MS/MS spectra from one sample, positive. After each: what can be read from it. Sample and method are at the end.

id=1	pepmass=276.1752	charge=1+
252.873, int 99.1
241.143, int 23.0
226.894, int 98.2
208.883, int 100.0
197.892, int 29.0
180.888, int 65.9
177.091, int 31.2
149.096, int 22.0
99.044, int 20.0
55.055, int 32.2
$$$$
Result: Small ions: 55.055 C4H7+. Formula: undetermined. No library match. tR 3.5 min.

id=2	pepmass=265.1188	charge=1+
217.086, int 57.8
205.086, int 95.5 = C12H13O3+ loss of CH4N2O
203.070, int 15.7 = C12H11O3+ loss of CH6N2O
190.062, int 39.2 = C11H10O3+•
173.060, int 100.0 = C11H9O2+ loss of C2H8N2O2
156.057, int 17.1 = C11H8O+•
145.065, int 76.9 = C10H9O+ loss of C3H8N2O3
117.070, int 37.6 = C9H9+ loss of C4H8N2O4
115.054, int 15.6 = C9H7+ loss of C4H10N2O4
99.045, int 12.2 = C5H7O2+ loss of C8H10N2O2
$$$$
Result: C13H17N2O4+; most likely C13H16N2O4 as [M+H]+. No structure assigned. tR 3.4 min.

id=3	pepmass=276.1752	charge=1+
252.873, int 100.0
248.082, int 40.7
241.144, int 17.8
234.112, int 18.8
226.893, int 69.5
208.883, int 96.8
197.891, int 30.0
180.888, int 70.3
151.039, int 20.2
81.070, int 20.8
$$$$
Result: Small ions: 81.070 C6H9+. Formula: undetermined. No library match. tR 3.5 min.

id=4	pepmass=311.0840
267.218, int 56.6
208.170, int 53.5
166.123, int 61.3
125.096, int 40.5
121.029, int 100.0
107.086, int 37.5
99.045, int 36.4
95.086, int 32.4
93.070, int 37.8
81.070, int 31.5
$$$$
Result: Small ions: 107.086 C8H11+, 95.086 C7H11+, 93.070 C7H9+, 81.070 C6H9+. Formula: undetermined. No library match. tR 3.5 min.

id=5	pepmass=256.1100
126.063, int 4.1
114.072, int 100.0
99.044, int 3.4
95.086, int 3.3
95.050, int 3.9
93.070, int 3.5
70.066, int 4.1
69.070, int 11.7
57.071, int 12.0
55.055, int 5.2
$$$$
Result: Small ions: 69.070 C5H9+, 57.071 C4H9+, 55.055 C4H7+. Formula: undetermined. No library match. tR 3.5 min.

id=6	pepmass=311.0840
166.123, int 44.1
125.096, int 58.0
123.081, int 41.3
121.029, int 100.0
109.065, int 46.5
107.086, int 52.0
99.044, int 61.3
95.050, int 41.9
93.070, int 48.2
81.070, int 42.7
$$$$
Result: Small ions: 107.086 C8H11+, 93.070 C7H9+, 81.070 C6H9+. Ranked ion formulas (unconfirmed): C18H16O3P+ (score 0.37, explains 81%); C19H16ClO2+ (score 0.14, explains 77%). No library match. tR 3.4 min.

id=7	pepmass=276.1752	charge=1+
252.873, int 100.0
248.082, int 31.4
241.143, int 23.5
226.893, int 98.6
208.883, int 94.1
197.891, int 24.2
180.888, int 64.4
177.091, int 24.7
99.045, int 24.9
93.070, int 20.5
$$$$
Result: Small ions: 93.070 C7H9+. Formula: undetermined. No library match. tR 3.5 min.

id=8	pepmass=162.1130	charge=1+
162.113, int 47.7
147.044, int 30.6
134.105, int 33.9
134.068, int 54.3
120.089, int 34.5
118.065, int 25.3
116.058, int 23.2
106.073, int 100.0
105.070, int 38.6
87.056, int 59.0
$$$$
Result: Composition C7H16NO3+; not identified further. Much of the strong signal is not assigned to this ion. tR 3.5 min.

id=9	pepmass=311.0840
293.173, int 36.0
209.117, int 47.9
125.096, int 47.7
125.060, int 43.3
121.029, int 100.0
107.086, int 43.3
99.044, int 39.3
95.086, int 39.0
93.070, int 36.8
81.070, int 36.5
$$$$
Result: Small ions: 107.086 C8H11+, 95.086 C7H11+, 93.070 C7H9+, 81.070 C6H9+. Formula: undetermined. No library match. tR 3.5 min.

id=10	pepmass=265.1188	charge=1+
247.133, int 33.1
217.086, int 60.8
205.086, int 93.2 = C12H13O3+ loss of CH4N2O
190.062, int 36.4 = C11H10O3+•
173.060, int 100.0 = C11H9O2+ loss of C2H8N2O2
145.065, int 88.5 = C10H9O+ loss of C3H8N2O3
117.070, int 42.3 = C9H9+ loss of C4H8N2O4
109.065, int 21.4 = C7H9O+ loss of C6H8N2O3
99.044, int 28.5 = C5H7O2+ loss of C8H10N2O2
93.070, int 26.9 = C7H9+ loss of C6H8N2O4
$$$$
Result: Best ion formula, uncertain: C13H17N2O4+. tR 3.5 min.

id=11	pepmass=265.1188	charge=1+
247.133, int 17.3
217.086, int 60.9
205.086, int 91.6 = C12H13O3+ loss of CH4N2O
203.070, int 16.4 = C12H11O3+ loss of CH6N2O
190.062, int 39.1 = C11H10O3+•
173.060, int 100.0 = C11H9O2+ loss of C2H8N2O2
156.057, int 16.8 = C11H8O+•
145.065, int 91.1 = C10H9O+ loss of C3H8N2O3
117.070, int 43.1 = C9H9+ loss of C4H8N2O4
115.054, int 20.6 = C9H7+ loss of C4H10N2O4
$$$$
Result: Best ion formula, uncertain: C13H17N2O4+. tR 3.5 min.

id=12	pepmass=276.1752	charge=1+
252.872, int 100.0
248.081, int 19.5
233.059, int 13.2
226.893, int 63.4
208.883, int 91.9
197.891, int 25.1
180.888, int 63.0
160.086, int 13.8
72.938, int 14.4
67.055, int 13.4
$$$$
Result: Small ions: 67.055 C5H7+. Formula: undetermined. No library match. tR 3.5 min.

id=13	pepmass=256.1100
239.128, int 83.2
238.141, int 41.1
210.148, int 44.5
125.096, int 38.0 = C8H13O+ loss of C5H6ClNO
101.060, int 58.4 = C5H9O2+ loss of C8H10ClN
99.044, int 100.0 = C5H7O2+ loss of C8H12ClN
95.050, int 94.1 = C6H7O+ loss of C7H12ClNO
93.070, int 58.9 = C7H9+ loss of C6H10ClNO2
86.061, int 77.9 = C4H8NO+ loss of C9H11ClO
55.055, int 58.2 = C4H7+
$$$$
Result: Best ion formula, uncertain: C13H19ClNO2+. This spectrum alone may not be enough to confirm it. tR 3.5 min.
Candidates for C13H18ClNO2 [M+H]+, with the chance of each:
- 30% Radafaxine, CC1NC(C)(C)COC1(O)c1cccc(Cl)c1
- 15% hydroxybupropion, CC(NC(C)(C)CO)C(=O)c1cccc(Cl)c1
- 55% other

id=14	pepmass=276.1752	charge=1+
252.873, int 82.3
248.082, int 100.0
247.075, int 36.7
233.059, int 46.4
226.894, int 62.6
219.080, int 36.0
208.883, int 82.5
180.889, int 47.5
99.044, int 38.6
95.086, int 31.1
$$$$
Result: Small ions: 95.086 C7H11+. Formula: undetermined. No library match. tR 3.4 min.

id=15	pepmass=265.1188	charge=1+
235.096, int 10.4
217.086, int 56.2
205.086, int 91.9 = C12H13O3+ loss of CH4N2O
203.070, int 16.0 = C12H11O3+ loss of CH6N2O
190.062, int 38.9 = C11H10O3+•
173.060, int 100.0 = C11H9O2+ loss of C2H8N2O2
156.057, int 16.6 = C11H8O+•
145.065, int 80.6 = C10H9O+ loss of C3H8N2O3
117.070, int 37.4 = C9H9+ loss of C4H8N2O4
115.054, int 17.7 = C9H7+ loss of C4H10N2O4
$$$$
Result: C13H17N2O4+; most likely C13H16N2O4 as [M+H]+. No structure assigned. tR 3.4 min.

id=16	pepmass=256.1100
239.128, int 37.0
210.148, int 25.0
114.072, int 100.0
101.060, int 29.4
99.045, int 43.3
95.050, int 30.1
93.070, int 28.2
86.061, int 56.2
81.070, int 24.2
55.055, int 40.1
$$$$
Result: Small ions: 93.070 C7H9+, 86.061 C4H8NO+, 81.070 C6H9+, 55.055 C4H7+. Formula: undetermined. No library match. tR 3.5 min.

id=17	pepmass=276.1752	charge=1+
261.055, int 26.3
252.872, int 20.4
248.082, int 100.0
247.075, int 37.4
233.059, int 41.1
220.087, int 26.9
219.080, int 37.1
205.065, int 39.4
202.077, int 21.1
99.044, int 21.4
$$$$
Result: Formula: undetermined. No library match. tR 3.4 min.

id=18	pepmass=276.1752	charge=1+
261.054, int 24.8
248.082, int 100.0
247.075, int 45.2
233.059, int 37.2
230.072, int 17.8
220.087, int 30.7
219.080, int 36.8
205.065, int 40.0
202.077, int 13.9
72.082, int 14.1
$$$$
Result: Small ions: 72.082 C4H10N+. Formula: undetermined. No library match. tR 3.4 min.

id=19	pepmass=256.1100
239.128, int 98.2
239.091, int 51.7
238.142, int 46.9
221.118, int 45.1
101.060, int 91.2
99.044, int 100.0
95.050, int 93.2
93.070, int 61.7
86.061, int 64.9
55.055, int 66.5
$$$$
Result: Small ions: 93.070 C7H9+, 86.061 C4H8NO+, 55.055 C4H7+. Formula: undetermined. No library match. tR 3.5 min.

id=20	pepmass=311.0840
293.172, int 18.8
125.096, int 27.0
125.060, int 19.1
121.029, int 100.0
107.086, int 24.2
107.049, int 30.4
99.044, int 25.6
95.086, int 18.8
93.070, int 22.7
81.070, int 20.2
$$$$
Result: Small ions: 107.086 C8H11+, 95.086 C7H11+, 93.070 C7H9+, 81.070 C6H9+. Ranked ion formulas (unconfirmed): C18H16O3P+ (score 0.41, explains 87%); C19H16ClO2+ (score 0.39, explains 87%). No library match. tR 3.5 min.

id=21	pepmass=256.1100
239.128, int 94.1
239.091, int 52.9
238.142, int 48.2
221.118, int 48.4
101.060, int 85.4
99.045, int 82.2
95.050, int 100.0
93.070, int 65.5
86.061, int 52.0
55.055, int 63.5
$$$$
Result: Small ions: 93.070 C7H9+, 86.061 C4H8NO+, 55.055 C4H7+. Formula: undetermined. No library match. tR 3.4 min.

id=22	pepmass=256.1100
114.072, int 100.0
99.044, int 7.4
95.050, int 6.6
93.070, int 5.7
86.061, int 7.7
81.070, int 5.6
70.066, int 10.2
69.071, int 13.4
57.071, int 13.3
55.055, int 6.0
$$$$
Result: Small ions: 93.070 C7H9+, 86.061 C4H8NO+, 81.070 C6H9+, 70.066 C4H8N+, 69.071 C5H9+, 57.071 C4H9+, 55.055 C4H7+. Formula: undetermined. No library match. tR 3.5 min.

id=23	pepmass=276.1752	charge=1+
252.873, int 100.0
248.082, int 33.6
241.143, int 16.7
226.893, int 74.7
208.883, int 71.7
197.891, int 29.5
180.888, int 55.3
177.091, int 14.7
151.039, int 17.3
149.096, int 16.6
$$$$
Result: Formula: undetermined. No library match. tR 3.5 min.

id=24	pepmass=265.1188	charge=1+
247.133, int 37.8
217.086, int 54.0
205.122, int 23.6
205.086, int 84.6 = C12H13O3+ loss of CH4N2O
190.063, int 36.0 = C11H10O3+•
173.060, int 100.0 = C11H9O2+ loss of C2H8N2O2
145.065, int 88.8 = C10H9O+ loss of C3H8N2O3
117.070, int 48.6 = C9H9+ loss of C4H8N2O4
99.044, int 33.8 = C5H7O2+ loss of C8H10N2O2
93.070, int 28.8 = C7H9+ loss of C6H8N2O4
$$$$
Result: Best ion formula, uncertain: C13H17N2O4+. tR 3.5 min.

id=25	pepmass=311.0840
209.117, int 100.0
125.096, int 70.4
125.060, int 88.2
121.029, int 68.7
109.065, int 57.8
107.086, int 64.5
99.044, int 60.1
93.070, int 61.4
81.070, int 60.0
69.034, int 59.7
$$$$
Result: Small ions: 107.086 C8H11+, 93.070 C7H9+, 81.070 C6H9+, 69.034 C4H5O+. Formula: undetermined. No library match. tR 3.5 min.

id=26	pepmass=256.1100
241.050, int 100.0
239.128, int 79.2
238.145, int 85.4
213.055, int 94.6 = C10H12ClNO2+•
210.069, int 95.4 = C11H13ClNO+ loss of C2H6O
101.060, int 75.5 = C5H9O2+ loss of C8H10ClN
99.044, int 63.1 = C5H7O2+ loss of C8H12ClN
95.050, int 88.1 = C6H7O+ loss of C7H12ClNO
81.070, int 57.9 = C6H9+ loss of C7H10ClNO2
55.055, int 74.6 = C4H7+
$$$$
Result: C13H19ClNO2+; most likely C13H18ClNO2 as [M+H]+. No structure assigned. This scan alone may not settle the call. tR 3.4 min.
Candidates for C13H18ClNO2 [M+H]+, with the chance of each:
- 9% hydroxybupropion, CC(NC(C)(C)CO)C(=O)c1cccc(Cl)c1
- 8% Radafaxine, CC1NC(C)(C)COC1(O)c1cccc(Cl)c1
- 83% other

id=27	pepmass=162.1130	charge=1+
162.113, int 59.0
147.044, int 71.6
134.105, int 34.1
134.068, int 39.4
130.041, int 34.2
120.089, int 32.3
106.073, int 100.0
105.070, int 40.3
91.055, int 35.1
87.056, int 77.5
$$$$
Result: Best ion formula, uncertain: C7H16NO3+. Much of the strong signal is not assigned to this ion. tR 3.4 min.

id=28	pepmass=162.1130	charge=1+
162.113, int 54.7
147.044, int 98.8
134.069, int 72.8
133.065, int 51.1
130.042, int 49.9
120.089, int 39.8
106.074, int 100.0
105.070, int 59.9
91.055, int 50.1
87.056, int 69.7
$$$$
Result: Best ion formula, uncertain: C7H16NO3+. Much of the strong signal is not assigned to this ion. tR 3.4 min.

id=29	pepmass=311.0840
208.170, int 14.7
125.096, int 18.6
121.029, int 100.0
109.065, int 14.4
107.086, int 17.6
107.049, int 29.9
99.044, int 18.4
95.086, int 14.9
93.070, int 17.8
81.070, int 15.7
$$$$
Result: Small ions: 107.086 C8H11+, 95.086 C7H11+, 93.070 C7H9+, 81.070 C6H9+. Ranked ion formulas (unconfirmed): C18H16O3P+ (score 0.40, explains 82%); C19H16ClO2+ (score 0.38, explains 82%). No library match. tR 3.5 min.

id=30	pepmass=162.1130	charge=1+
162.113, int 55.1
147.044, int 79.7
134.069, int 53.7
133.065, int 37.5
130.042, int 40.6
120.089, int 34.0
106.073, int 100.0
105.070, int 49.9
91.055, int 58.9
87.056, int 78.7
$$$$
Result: Best ion formula, uncertain: C7H16NO3+. Much of the strong signal is not assigned to this ion. tR 3.4 min.

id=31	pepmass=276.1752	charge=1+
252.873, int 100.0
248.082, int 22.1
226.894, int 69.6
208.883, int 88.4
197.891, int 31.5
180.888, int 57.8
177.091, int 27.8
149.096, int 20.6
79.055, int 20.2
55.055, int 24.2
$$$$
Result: Small ions: 79.055 C6H7+, 55.055 C4H7+. Formula: undetermined. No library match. tR 3.5 min.

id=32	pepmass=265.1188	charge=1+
247.133, int 22.0
217.086, int 59.0
205.086, int 95.3 = C12H13O3+ loss of CH4N2O
203.070, int 16.7 = C12H11O3+ loss of CH6N2O
190.062, int 40.2 = C11H10O3+•
173.060, int 100.0 = C11H9O2+ loss of C2H8N2O2
145.065, int 84.1 = C10H9O+ loss of C3H8N2O3
117.070, int 37.5 = C9H9+ loss of C4H8N2O4
115.054, int 18.8 = C9H7+ loss of C4H10N2O4
99.044, int 17.7 = C5H7O2+ loss of C8H10N2O2
$$$$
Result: Best ion formula, uncertain: C13H17N2O4+. tR 3.5 min.

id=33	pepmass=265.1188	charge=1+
247.132, int 44.3
217.086, int 53.4
205.122, int 31.5
205.086, int 94.1 = C12H13O3+ loss of CH4N2O
190.062, int 41.9 = C11H10O3+•
173.060, int 100.0 = C11H9O2+ loss of C2H8N2O2
145.065, int 89.0 = C10H9O+ loss of C3H8N2O3
117.070, int 45.5 = C9H9+ loss of C4H8N2O4
99.044, int 45.7 = C5H7O2+ loss of C8H10N2O2
93.070, int 37.1 = C7H9+ loss of C6H8N2O4
$$$$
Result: Best ion formula, uncertain: C13H17N2O4+. tR 3.5 min.

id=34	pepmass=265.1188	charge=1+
247.132, int 24.4
217.086, int 55.6
205.086, int 96.4 = C12H13O3+ loss of CH4N2O
190.063, int 38.0 = C11H10O3+•
173.060, int 100.0 = C11H9O2+ loss of C2H8N2O2
145.065, int 85.6 = C10H9O+ loss of C3H8N2O3
117.070, int 43.4 = C9H9+ loss of C4H8N2O4
115.054, int 19.6 = C9H7+ loss of C4H10N2O4
99.044, int 24.4 = C5H7O2+ loss of C8H10N2O2
93.070, int 20.8 = C7H9+ loss of C6H8N2O4
$$$$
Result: Best ion formula, uncertain: C13H17N2O4+. tR 3.5 min.

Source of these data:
Source given for the study: chemicals
MS platform: Q Exactive Plus
Run details: setting: Metal surface; material: hydroxybupropion; time: 45 min; dose: 0.0005 uM
Title: Swabbing Project Massive Documents data
